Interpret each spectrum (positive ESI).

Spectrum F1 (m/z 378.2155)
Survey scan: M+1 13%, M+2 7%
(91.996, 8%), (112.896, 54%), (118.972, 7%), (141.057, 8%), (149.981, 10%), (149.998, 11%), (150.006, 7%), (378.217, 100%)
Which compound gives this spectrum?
The ion is C18H33KN3O3+. This ion alone may not settle the call. Eluted at 1.6 min. Energy setting: 35.

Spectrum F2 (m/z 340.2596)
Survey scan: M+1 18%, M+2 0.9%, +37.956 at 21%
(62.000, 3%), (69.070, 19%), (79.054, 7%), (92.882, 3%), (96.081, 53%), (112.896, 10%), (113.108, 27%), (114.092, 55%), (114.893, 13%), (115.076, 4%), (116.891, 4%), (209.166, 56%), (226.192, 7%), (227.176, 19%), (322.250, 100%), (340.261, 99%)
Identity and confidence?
[M+H]+ of C18H33N3O3, probably O=C1CCCCCNC(=O)CCCCCNC(=O)CCCCCN1. Likely class: Lactams. Confidence 0.75. Eluted at 1.6 min. Energy setting: 35.
Annotated peaks: 69.070 = C5H9+; 79.054 = C6H7+; 96.081 = C6H10N+; 113.108 = C6H13N2+; 114.092 = C6H12NO+; 209.166 = C12H21N2O+; 226.192 = C12H24N3O+; 227.176 = C12H23N2O2+; 322.250 = C18H32N3O2+ (loss of H2O); 340.261 = C18H34N3O3+ (precursor)
Possible structures for C18H33N3O3 [M+H]+ (probability): O=C1CCCCCNC(=O)CCCCCNC(=O)CCCCCN1: 0.75; something else: 0.25

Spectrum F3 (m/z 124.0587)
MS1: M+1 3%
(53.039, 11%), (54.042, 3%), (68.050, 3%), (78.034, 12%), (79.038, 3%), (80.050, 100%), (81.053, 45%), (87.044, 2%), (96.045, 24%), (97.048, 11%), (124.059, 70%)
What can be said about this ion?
Likely formula C6H6N2O ([M+H]+, ion C6H7N2O+). The selected precursor is its M+1 isotope peak. Confidence 0.79. Eluted at 1.6 min. Energy setting: 35.

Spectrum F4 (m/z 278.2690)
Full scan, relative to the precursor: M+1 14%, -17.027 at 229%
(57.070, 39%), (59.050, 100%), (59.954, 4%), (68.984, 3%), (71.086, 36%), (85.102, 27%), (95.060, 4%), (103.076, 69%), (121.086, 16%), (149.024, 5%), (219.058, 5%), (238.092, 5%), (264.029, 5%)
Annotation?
Tentatively 1-[2-(2-methoxyethoxy)ethoxy]decane, CCCCCCCCCCOCCOCCOC or a related isomer (C15H32O3, [M+NH4]+). Likely class: Organooxygen compounds. Confidence 0.52. Eluted at 1.6 min. Energy setting: 35.
Annotated peaks: 57.070 = C4H9+; 59.050 = C3H7O+; 71.086 = C5H11+; 85.102 = C6H13+; 103.076 = C5H11O2+; 121.086 = C5H13O3+
Possible structures for C15H32O3 [M+NH4]+ (probability): 1-[2-(2-methoxyethoxy)ethoxy]decane, CCCCCCCCCCOCCOCCOC: 0.52; 2-(1-decoxypropan-2-yloxy)ethanol, CCCCCCCCCCOCC(C)OCCO: 0.04; something else: 0.44

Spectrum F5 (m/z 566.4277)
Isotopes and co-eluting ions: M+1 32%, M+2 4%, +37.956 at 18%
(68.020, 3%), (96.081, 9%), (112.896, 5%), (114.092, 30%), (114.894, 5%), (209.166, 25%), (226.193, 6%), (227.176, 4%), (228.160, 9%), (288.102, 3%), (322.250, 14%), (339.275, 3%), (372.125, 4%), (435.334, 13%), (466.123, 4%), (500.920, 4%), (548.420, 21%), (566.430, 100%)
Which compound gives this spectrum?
[M+H]+ of C30H55N5O5; best candidate, uncertain: O=C1CCCCCNC(=O)CCCCCNC(=O)CCCCCNC(=O)CCCCCNC(=O)CCCCCN1. Confidence 0.56. Eluted at 1.6 min. Energy setting: 35.
Annotated peaks: 96.081 = C6H10N+; 114.092 = C6H12NO+; 209.166 = C12H21N2O+; 226.193 = C12H24N3O+; 227.176 = C12H23N2O2+; 228.160 = C12H22NO3+; 322.250 = C18H32N3O2+; 435.334 = C24H43N4O3+; 548.420 = C30H54N5O4+ (loss of H2O); 566.430 = C30H56N5O5+ (precursor)
Possible structures for C30H55N5O5 [M+H]+ (probability): O=C1CCCCCNC(=O)CCCCCNC(=O)CCCCCNC(=O)CCCCCNC(=O)CCCCCN1: 0.56; something else: 0.44

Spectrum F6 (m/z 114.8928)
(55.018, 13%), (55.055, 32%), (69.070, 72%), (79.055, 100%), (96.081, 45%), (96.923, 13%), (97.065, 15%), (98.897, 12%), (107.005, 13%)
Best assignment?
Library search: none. No confident formula. Eluted at 1.6 min. Energy setting: 35.

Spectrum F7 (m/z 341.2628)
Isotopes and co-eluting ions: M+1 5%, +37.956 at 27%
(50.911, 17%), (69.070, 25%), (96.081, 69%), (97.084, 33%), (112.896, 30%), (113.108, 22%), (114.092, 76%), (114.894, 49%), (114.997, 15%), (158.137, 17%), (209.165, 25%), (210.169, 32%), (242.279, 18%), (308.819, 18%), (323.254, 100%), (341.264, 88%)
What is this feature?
The ion is C18H34N3O3+. The selected precursor is its M+1 isotope peak. Eluted at 1.6 min. Energy setting: 35.

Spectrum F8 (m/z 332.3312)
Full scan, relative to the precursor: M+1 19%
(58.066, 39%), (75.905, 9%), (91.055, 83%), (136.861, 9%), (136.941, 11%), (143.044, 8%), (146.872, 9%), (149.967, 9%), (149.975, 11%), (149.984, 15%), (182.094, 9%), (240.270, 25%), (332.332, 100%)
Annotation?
[M]+ of C23H42N: Benzyl-dimethyl-tetradecylammonium, CCCCCCCCCCCCCC[N+](C)(C)Cc1ccccc1, or an isomer much like it. Likely class: Benzene and substituted derivatives. A better scan would help confirm this. Confidence 0.91. Eluted at 1.6 min. Energy setting: 35.
Annotated peaks: 58.066 = C3H8N+; 91.055 = C7H7+; 240.270 = C16H34N+ (loss of C7H8); 332.332 = C23H42N+ (precursor)
Possible structures for C23H42N [M]+ (probability): Benzyl-dimethyl-tetradecylammonium, CCCCCCCCCCCCCC[N+](C)(C)Cc1ccccc1: 0.91; something else: 0.09

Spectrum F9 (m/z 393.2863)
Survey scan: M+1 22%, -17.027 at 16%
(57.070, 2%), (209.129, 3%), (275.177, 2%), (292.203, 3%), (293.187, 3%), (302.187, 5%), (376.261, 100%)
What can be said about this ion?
[M+NH4]+ of C21H33N3O3; best candidate, uncertain: CC(C)(C)C(=O)Nc1cc(NC(=O)C(C)(C)C)cc(NC(=O)C(C)(C)C)c1. Likely class: Benzene and substituted derivatives. Confidence 0.66. Eluted at 1.6 min. Energy setting: 35.
Annotated peaks: 376.261 = C21H34N3O3+ (loss of NH3)
Possible structures for C21H33N3O3 [M+NH4]+ (probability): CC(C)(C)C(=O)Nc1cc(NC(=O)C(C)(C)C)cc(NC(=O)C(C)(C)C)c1: 0.66; N-[3,5-bis(2-methylbutanoylamino)phenyl]-2-methylbutanamide, CCC(C)C(=O)Nc1cc(NC(=O)C(C)CC)cc(NC(=O)C(C)CC)c1: 0.05; something else: 0.29

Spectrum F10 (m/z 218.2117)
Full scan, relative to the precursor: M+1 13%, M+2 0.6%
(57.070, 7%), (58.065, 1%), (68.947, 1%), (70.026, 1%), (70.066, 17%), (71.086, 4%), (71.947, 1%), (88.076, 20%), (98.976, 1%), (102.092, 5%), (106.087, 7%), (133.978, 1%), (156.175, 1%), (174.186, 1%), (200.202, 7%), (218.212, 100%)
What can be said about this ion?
[M+H]+ of C12H27NO2; best candidate, uncertain: 2-[2-hydroxyethyl(octyl)amino]ethanol, CCCCCCCCN(CCO)CCO. Likely class: Organonitrogen compounds. Confidence 0.60. Eluted at 1.6 min. Energy setting: 35.
Annotated peaks: 57.070 = C4H9+; 58.065 = C3H8N+; 70.066 = C4H8N+; 71.086 = C5H11+; 88.076 = C4H10NO+; 102.092 = C5H12NO+; 106.087 = C4H12NO2+; 174.186 = C10H24NO+ (loss of C2H4O); 200.202 = C12H26NO+ (loss of H2O); 218.212 = C12H28NO2+ (precursor)
Possible structures (probability): 2-[2-hydroxyethyl(octyl)amino]ethanol, CCCCCCCCN(CCO)CCO as [M+H]+: 0.60; Dodecanoic acid, CCCCCCCCCCCC(=O)O as [M+NH4]+: 0.07; something else: 0.33

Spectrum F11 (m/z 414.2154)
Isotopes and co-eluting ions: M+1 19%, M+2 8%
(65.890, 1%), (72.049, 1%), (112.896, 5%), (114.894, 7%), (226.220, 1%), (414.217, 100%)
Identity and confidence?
Ion formula probably C21H33KN3O3+. This ion alone may not settle the call. Eluted at 1.6 min. Energy setting: 35.

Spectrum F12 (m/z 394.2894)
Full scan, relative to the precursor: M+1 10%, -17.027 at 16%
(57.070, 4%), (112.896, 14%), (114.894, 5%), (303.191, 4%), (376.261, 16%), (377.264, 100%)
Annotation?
Ion formula probably C21H37N4O3+. The selected precursor is its M+1 isotope peak. Eluted at 1.6 min. Energy setting: 35.

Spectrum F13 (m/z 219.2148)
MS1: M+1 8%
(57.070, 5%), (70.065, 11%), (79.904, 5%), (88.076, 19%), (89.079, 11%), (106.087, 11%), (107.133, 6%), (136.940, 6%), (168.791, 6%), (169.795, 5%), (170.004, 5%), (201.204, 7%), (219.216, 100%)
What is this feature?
The ion is C12H28NO2+. The selected precursor is its M+1 isotope peak. Eluted at 1.7 min. Energy setting: 35.

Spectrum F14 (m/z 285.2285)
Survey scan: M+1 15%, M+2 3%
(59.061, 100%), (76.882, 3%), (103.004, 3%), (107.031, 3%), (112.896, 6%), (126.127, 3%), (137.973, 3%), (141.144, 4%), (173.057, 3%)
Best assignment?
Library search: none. Formula candidates: C14H29N4O2+ (41% of fragment height). Eluted at 1.7 min. Energy setting: 35.

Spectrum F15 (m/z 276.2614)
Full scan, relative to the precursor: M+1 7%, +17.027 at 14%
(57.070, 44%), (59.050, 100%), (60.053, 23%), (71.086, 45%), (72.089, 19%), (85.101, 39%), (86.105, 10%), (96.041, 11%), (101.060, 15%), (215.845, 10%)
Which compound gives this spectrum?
Likely formula C16H34O3 ([M+H]+, ion C16H35O3+). The selected precursor is its M+1 isotope peak. Confidence 0.91. Eluted at 1.7 min. Energy setting: 35.

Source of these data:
Organism or sample type: Vibrio cholerae
Instrument: Thermo Fusion Orbitrap
Run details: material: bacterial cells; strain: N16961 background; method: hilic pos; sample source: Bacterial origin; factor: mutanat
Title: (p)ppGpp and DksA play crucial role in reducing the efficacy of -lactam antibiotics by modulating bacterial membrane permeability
